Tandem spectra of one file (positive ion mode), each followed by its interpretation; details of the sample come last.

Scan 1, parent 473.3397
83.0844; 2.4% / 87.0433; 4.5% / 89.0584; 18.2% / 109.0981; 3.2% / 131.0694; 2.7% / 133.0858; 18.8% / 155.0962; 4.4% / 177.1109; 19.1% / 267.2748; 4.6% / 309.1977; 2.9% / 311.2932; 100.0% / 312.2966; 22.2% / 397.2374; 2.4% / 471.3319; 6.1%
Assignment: Ion formula probably C28H45N2O4+. This scan alone may not settle the call. Estimated probability 0.70. RT = 7.9 min.
Annotated peaks: m/z 87.0433 C4H7O2+ | m/z 311.2932 C20H39O2+ (C8H6N2O2 lost)

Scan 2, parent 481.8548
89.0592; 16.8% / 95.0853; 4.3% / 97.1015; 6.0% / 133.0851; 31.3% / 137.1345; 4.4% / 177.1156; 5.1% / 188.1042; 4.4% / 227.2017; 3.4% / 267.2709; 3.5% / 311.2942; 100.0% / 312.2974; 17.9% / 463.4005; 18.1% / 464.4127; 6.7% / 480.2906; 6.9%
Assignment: By mass alone: 97.1015 C7H13+, 89.0592 C4H9O2+. Commonly read as 89.0592 (polyethylene glycol unit), though other structures fit. No confident formula. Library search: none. RT = 7.9 min

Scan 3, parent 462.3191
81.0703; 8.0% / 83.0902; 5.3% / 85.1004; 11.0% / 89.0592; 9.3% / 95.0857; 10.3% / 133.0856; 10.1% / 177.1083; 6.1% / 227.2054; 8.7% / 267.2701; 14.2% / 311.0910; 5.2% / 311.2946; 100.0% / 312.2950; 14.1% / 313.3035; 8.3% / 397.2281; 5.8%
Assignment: Ion formula probably C27H44NO5+. This scan alone may not settle the call. Estimated probability 0.80. RT = 8.0 min.
Possible structures for C27H40O5 [M+NH4]+ (probability): CC1CCC2(OC1)OC1CC3C4CCC5CC(O)CCC5(C)C4C(=O)C(=O)C3(C)C1C2C, p=14% | Nummularogenin, CC1CCC2(OC1)OC1CC3C4CCC5CC(O)C(=O)CC5(C)C4CC(=O)C3(C)C1C2C, p=12% | CC1COC2(OC3CC4C5CCC6CC(O)CCC6(C)C5CC(=O)C4(C)C3C2C)C(=O)C1, p=7% | CC1CCC2(OC1)OC1CC3C4C(=O)CC5CC(O)CCC5(C)C4CC(=O)C3(C)C1C2C, p=3% | CC1CCC2(OC1)OC1CC3C4CCC5=CC(O)C(O)CC5(C)C4CC(=O)C3(C)C1C2C, p=3% | not listed, p=61%
Annotated peaks: m/z 81.0703 C6H9+ | m/z 85.1004 C6H13+ | m/z 95.0857 C7H11+ | m/z 311.2946 C20H39O2+ (C7H5NO3 lost)

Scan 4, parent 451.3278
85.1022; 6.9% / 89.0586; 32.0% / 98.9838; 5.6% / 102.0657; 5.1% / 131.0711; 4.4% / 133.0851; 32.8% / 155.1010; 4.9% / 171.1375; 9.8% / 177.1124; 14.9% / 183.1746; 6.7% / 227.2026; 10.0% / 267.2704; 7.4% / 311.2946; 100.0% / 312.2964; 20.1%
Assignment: By mass alone: 102.0657 C3H8N3O+, 89.0586 C4H9O2+. Commonly read as 89.0586 (polyethylene glycol unit), though other structures fit. Ranked ion formulas (unconfirmed): C23H47O8+ 0.33. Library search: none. RT = 8.0 min

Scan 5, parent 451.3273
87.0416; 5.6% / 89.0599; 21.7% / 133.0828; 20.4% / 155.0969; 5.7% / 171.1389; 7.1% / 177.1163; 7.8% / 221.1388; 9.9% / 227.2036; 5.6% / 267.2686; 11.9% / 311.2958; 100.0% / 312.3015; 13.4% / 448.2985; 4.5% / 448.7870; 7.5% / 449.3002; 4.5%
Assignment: By mass alone: 89.0599 C4H9O2+. Commonly read as 89.0599 (polyethylene glycol unit), though other structures fit. Ranked ion formulas (unconfirmed): C23H47O8+ 0.32. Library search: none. RT = 8.0 min

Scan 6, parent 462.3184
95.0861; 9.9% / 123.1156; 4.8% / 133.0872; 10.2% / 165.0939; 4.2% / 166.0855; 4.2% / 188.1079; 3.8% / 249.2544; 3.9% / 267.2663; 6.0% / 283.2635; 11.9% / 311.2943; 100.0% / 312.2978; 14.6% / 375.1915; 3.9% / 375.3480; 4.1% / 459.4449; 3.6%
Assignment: Ion formula probably C27H44NO5+. This scan alone may not settle the call. Estimated probability 0.84. RT = 8.0 min.
Possible structures for C27H40O5 [M+NH4]+ (probability): Nummularogenin, CC1CCC2(OC1)OC1CC3C4CCC5CC(O)C(=O)CC5(C)C4CC(=O)C3(C)C1C2C, p=10% | CC1CCC2(OC1)OC1CC3C4CCC5CC(O)CCC5(C)C4C(=O)C(=O)C3(C)C1C2C, p=7% | CC1COC2(OC3CC4C5CCC6CC(O)CCC6(C)C5CC(=O)C4(C)C3C2C)C(=O)C1, p=6% | Kammogenin, CC1CCC2(OC1)OC1CC3C4CC=C5CC(O)C(O)CC5(C)C4CC(=O)C3(C)C1C2C, p=5% | CC1CCC2(OC1)OC1CC3C4CCC5=CC(O)C(O)CC5(C)C4CC(=O)C3(C)C1C2C, p=3% | not listed, p=69%
Annotated peaks: m/z 95.0861 C7H11+ | m/z 123.1156 C9H15+ | m/z 166.0855 C9H12NO2+ | m/z 267.2663 C18H35O+ (C9H9NO4 lost) | m/z 283.2635 C18H35O2+ (C9H9NO3 lost) | m/z 311.2943 C20H39O2+ (C7H5NO3 lost)

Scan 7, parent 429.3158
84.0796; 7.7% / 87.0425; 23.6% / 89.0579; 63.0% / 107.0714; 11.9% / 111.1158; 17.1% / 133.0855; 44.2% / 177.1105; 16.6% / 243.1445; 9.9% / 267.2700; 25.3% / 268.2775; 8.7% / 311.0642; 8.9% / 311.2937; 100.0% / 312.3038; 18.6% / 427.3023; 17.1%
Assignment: By mass alone: 111.1158 C8H15+, 84.0796 C5H10N+. No confident formula. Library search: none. RT = 8.0 min

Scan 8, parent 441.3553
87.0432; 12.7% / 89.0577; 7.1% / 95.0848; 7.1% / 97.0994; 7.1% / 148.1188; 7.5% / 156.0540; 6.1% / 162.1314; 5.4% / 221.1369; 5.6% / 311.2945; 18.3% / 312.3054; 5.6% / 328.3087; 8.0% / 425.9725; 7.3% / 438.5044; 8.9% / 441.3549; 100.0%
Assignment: Ion formula probably C26H49O5+. This scan alone may not settle the call. RT = 8.0 min

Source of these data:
Organism or sample type: Homo sapiens
MS platform: maXis
Study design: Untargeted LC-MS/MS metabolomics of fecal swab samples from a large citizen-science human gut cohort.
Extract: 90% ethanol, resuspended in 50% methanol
Material: feces
Clinical group: unhealthy (not otherwise specified)
Dataset: AmericanGut3K dataset
Keywords: Fecal
